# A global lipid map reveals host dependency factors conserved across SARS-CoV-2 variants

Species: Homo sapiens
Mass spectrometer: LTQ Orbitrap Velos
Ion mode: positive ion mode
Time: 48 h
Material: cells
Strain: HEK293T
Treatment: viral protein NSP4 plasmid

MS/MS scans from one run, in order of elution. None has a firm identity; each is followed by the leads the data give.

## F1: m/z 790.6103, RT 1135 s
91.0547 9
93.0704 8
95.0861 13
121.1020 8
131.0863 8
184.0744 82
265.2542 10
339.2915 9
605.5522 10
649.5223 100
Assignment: By mass alone: 131.0863 C10H11+, 121.1020 C9H13+, 95.0861 C7H11+, 93.0704 C7H9+, 91.0547 C7H7+.

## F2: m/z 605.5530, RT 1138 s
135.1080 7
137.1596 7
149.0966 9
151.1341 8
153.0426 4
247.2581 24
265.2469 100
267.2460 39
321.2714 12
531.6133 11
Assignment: Composition C39H73O4+; not identified further. A better scan would help confirm this. Much of the strong signal is not assigned to this ion.

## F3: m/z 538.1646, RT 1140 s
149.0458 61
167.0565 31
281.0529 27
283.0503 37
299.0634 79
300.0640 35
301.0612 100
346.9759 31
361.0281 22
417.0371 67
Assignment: By mass alone: 149.0458 C5H9O5+.

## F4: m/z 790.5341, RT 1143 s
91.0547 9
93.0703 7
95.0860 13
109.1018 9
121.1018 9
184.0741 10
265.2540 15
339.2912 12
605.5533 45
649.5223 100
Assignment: By mass alone: 121.1018 C9H13+, 109.1018 C8H13+, 95.0860 C7H11+, 93.0703 C7H9+, 91.0547 C7H7+.

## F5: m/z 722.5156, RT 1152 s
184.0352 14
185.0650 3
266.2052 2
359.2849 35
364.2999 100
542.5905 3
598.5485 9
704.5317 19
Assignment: A weak lead: PE 36:4, C41H74NO8P, [M+H-H2O]+.
Peaks:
- 359.2849 = C23H37NO2+•
- 364.2999 = C19H43NO3P+

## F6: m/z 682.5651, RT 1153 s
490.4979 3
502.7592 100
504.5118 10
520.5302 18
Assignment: Likely inorganic or metal-containing ion. A better scan would help confirm this.

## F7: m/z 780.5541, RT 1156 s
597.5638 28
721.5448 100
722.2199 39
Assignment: C42H80NNaO8P+; most likely C42H80NO8P as [M+Na]+. No structure assigned. Class: Glycerophospholipids. A better scan would help confirm this.
Peaks:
- 597.5638 = C41H73O2+
- 721.5448 = C42H76NO6P+•

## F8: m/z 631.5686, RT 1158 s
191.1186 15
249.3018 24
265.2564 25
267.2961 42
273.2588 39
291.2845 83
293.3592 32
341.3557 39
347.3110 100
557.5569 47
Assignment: Best ion formula, uncertain: C41H75O4+. A better scan would help confirm this. Much of the strong signal is not assigned to this ion.

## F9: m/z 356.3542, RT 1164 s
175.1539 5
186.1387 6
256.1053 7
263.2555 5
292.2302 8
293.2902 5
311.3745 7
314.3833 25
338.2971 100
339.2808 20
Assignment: Best ion formula, uncertain: C22H46NO2+. Much of the strong signal is not assigned to this ion.

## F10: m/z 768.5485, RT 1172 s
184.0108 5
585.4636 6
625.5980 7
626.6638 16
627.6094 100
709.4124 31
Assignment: Composition C43H77NO8P+; not identified further. What was isolated is the M+2 isotope of that ion.

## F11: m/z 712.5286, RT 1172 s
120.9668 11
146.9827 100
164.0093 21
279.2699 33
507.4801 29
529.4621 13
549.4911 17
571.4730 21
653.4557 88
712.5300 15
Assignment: Probably PC O-30:1, C38H76NO7P, as [M+Na]+.
Peaks:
- 146.9827 = C2H5NaO4P+
- 164.0093 = C2H8NNaO4P+
- 279.2699 = C19H35O+
- 507.4801 = C33H63O3+
- 529.4621 = C33H62NaO3+
- 549.4911 = C35H65O4+
- 653.4557 = C35H67NaO7P+ (C3H9N lost)
- 712.5300 = C38H76NNaO7P+ (precursor)

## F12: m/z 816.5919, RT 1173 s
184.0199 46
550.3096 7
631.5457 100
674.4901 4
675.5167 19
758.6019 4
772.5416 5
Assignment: Best ion formula, uncertain: C48H83NO7P+. A better scan would help confirm this.
Peaks:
- 631.5457 = C37H76O5P+
- 675.5167 = C41H72O5P+

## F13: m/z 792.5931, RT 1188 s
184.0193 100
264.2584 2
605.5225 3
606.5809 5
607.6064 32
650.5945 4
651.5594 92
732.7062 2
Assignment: Best ion formula, uncertain: C46H83NO7P+.

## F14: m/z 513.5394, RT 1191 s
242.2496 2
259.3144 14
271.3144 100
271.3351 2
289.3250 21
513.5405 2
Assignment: Likely inorganic or metal-containing ion. A better scan would help confirm this.

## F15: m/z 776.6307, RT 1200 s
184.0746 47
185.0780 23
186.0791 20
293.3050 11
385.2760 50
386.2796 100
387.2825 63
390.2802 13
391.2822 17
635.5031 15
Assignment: Not annotated.

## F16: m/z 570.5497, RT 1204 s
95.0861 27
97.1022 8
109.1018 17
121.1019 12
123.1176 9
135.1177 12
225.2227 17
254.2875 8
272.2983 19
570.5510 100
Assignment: By mass alone: 135.1177 C10H15+, 123.1176 C9H15+, 121.1019 C9H13+, 109.1018 C8H13+, 97.1022 C7H13+, 95.0861 C7H11+.

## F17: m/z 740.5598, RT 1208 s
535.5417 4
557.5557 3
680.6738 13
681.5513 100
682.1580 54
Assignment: A weak lead: PC O-32:1, C40H80NO7P, [M+Na]+. A better scan would help confirm this.
Peaks:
- 681.5513 = C40H76NO5P+•

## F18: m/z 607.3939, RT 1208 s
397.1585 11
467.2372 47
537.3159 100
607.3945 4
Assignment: C38H56O4P+; most likely C38H55O4P as [M+H]+. No structure assigned. Class: Organic phosphoric acids and derivatives.
Peaks:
- 397.1585 = C23H26O4P+
- 467.2372 = C28H36O4P+
- 537.3159 = C33H46O4P+ (C5H10 lost)
- 607.3945 = C38H56O4P+ (precursor)
Candidates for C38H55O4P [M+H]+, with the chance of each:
- CCC(C)(C)c1ccc(OP(=O)(Oc2ccccc2)Oc2ccc(C(C)(C)CC)cc2C(C)(C)CC)c(C(C)(C)CC)c1 (in silico), p=0.10
- CCC(C)(C)c1ccc(OP(=O)(Oc2ccc(C(C)(C)CC)cc2)Oc2ccc(C(C)(C)CC)cc2C(C)(C)CC)cc1 (in silico), p=0.06
- something else, p=0.84

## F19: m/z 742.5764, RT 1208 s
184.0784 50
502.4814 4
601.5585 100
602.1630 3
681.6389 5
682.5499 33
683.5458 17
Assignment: Best ion formula, uncertain: C42H81NO7P+. A better scan would help confirm this.
Peaks:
- 601.5585 = C40H73O3+

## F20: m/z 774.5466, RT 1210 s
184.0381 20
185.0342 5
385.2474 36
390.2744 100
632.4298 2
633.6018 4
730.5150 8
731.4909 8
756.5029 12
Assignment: Best ion formula, uncertain: C45H77NO7P+.

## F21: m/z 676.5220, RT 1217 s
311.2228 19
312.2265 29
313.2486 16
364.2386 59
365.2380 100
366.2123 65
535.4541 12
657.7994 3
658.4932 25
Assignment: Best ion formula, uncertain: C37H73NO7P+. What was isolated is the M+2 isotope of that ion.

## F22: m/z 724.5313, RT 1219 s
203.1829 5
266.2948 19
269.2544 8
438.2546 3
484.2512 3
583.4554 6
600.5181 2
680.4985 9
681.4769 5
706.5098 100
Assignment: Best ion formula, uncertain: C41H75NO7P+. A better scan would help confirm this. Much of the strong signal is not assigned to this ion.

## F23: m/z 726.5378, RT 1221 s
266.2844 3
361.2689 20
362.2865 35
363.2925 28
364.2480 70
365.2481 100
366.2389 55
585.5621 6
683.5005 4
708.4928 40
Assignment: Best ion formula, uncertain: C41H75NO7P+. What was isolated is the M+2 isotope of that ion.

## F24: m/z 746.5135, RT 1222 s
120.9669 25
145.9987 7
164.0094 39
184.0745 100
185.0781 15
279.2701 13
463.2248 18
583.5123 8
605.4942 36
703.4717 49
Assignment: Best ion formula, uncertain: C41H74NNaO7P+. Class: Glycerophospholipids.
Peaks:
- 145.9987 = C2H6NNaO3P+
- 164.0094 = C2H8NNaO4P+
- 279.2701 = C19H35O+
- 463.2248 = C23H37NaO6P+
- 583.5123 = C39H67O3+
- 703.4717 = C39H69NaO7P+ (C2H5N lost)

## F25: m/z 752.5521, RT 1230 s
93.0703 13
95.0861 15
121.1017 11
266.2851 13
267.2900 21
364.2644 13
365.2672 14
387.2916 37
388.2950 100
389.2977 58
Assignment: By mass alone: 121.1017 C9H13+, 95.0861 C7H11+, 93.0703 C7H9+.

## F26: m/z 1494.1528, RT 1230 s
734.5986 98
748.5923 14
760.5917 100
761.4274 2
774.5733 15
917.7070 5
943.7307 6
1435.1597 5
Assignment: Best ion formula, uncertain: C80H164N2NaO16P2+. Another ion of the same compound would help confirm this. Much of the strong signal is not assigned to this ion.

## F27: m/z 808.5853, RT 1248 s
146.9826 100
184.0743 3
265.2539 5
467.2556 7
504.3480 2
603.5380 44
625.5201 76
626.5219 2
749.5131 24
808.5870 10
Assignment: Composition C44H84NNaO8P+; not identified further. Class: Glycerophospholipids.
Peaks:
- 146.9826 = C2H5NaO4P+
- 265.2539 = C18H33O+
- 467.2556 = C23H41NaO6P+
- 603.5380 = C39H71O4+
- 749.5131 = C41H75NaO8P+ (C3H9N lost)
- 808.5870 = C44H84NNaO8P+ (precursor)

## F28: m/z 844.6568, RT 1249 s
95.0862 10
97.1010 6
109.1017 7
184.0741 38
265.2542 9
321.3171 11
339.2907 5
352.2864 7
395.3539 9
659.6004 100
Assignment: By mass alone: 109.1017 C8H13+, 95.0862 C7H11+.

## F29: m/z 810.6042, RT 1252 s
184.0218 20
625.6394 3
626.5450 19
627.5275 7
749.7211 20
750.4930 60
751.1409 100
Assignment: Best ion formula, uncertain: C46H85NO8P+. Much of the strong signal is not assigned to this ion.

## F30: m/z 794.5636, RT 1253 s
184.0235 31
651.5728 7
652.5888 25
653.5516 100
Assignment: Best ion formula, uncertain: C45H79NO8P+. What was isolated is the M+2 isotope of that ion.

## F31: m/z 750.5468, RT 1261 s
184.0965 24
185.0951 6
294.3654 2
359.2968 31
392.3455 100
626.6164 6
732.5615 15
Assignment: A weak lead: PE 38:4, C43H78NO8P, [M+H-H2O]+. A better scan would help confirm this.
Peaks:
- 185.0951 = C6H18O4P+
- 359.2968 = C24H39O2+

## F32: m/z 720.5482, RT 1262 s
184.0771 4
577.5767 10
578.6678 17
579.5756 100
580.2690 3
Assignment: Best ion formula, uncertain: C39H77NO8P+. What was isolated is the M+2 isotope of that ion.

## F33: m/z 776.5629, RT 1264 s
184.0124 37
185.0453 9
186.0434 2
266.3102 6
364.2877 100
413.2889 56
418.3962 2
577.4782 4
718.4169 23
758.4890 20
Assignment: Probably PE 40:5, C45H80NO8P, as [M+H-H2O]+.

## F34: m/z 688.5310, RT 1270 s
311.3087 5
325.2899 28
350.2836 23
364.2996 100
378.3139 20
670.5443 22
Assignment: Best ion formula, uncertain: C38H75NO7P+. A better scan would help confirm this.
Peaks:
- 350.2836 = C18H41NO3P+
- 364.2996 = C19H43NO3P+
